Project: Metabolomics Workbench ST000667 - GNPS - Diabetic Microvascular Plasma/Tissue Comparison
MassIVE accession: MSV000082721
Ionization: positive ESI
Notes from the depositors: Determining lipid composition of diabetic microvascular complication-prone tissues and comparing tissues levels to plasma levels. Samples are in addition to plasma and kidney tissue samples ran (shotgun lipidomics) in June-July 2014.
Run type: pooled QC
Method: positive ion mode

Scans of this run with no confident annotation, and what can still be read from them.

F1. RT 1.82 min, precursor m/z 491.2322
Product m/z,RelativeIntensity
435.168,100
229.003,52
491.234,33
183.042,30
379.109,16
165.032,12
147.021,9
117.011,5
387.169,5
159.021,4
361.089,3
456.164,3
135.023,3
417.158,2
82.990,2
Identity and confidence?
Tentative composition C23H41O7P2+. Class: Benzene and substituted derivatives.
Peaks:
- 147.021 C5H8O3P+
- 159.021 C6H8O3P+
- 165.032 C5H10O4P+
- 229.003 C5H11O6P2+
- 379.109 C15H25O7P2+
- 387.169 C15H33O7P2+
- 435.168 C19H33O7P2+ loss of C4H8
- 491.234 C23H41O7P2+ precursor

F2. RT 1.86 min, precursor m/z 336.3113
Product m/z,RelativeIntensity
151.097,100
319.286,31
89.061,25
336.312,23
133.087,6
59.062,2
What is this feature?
[M+NH4]+ of C18H38O4; probably Triethylene Glycol Monododecyl Ether, CCCCCCCCCCCCOCCOCCOCCO or a near isomer. Class: Organooxygen compounds.
Peaks:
- 151.097 C6H15O4+
- 319.286 C18H39O4+ loss of NH3
- 336.312 C18H42NO4+ precursor
Ranked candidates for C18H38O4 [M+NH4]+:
- 0.70 Triethylene Glycol Monododecyl Ether, CCCCCCCCCCCCOCCOCCOCCO
- 0.06 2-[2-[2-(10-methylundecoxy)ethoxy]ethoxy]ethanol, CC(C)CCCCCCCCCOCCOCCOCCO
- 0.05 2-[2-[2-(3-methylundecoxy)ethoxy]ethoxy]ethanol, CCCCCCCCC(C)CCOCCOCCOCCO
- 0.04 2-[2-[2-(9-methylundecoxy)ethoxy]ethoxy]ethanol, CCC(C)CCCCCCCCOCCOCCOCCO
- 0.03 2-[2-[2-(5-methylundecoxy)ethoxy]ethoxy]ethanol, CCCCCCC(C)CCCCOCCOCCOCCO
- 0.12 not listed

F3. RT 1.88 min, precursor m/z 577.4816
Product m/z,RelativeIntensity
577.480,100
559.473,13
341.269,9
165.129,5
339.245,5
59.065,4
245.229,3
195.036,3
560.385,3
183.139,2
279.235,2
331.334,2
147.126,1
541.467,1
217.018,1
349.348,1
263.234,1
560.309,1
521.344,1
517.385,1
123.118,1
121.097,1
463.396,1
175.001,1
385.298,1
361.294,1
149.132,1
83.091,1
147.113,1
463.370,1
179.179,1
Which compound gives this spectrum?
Tentative composition C36H65O5+.
